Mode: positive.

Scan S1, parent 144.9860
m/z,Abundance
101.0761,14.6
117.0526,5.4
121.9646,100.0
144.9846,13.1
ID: Reads as inorganic or metal-containing ion. This scan alone may not settle the call. Retention 9.6 min.

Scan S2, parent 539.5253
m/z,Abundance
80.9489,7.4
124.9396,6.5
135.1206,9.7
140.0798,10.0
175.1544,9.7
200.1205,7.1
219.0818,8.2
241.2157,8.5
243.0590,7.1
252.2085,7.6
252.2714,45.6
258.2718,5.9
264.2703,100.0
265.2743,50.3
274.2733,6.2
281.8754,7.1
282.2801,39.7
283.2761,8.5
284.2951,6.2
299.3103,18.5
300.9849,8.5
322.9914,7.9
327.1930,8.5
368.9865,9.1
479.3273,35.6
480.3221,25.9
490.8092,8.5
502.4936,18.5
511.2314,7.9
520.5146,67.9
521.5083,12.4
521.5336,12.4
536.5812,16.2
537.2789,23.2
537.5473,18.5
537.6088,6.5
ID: Best ion formula, uncertain: C34H68NO3+. What was isolated is the M+1 isotope of that ion. Retention 9.9 min.

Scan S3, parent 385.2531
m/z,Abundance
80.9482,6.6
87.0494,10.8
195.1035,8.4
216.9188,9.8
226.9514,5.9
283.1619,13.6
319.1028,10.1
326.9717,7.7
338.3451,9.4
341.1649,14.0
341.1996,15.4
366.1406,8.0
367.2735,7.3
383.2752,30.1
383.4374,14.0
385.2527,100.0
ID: Best ion formula, uncertain: C20H37N2O3S+. This scan alone may not settle the call. Retention 10.5 min.

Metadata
Organism: Homo sapiens
Mass spectrometer: maXis impact HD
Preparation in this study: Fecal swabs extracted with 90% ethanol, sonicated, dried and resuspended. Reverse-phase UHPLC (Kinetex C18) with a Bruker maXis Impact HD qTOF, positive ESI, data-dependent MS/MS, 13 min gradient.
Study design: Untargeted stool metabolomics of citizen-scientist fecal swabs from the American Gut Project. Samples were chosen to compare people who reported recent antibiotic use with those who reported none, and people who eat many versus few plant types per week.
Extract: 90% ethanol-water
Method: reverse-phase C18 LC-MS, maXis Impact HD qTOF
Material: stool (fecal swab)
Study: American Gut Phase 1 - Metabolomics
MassIVE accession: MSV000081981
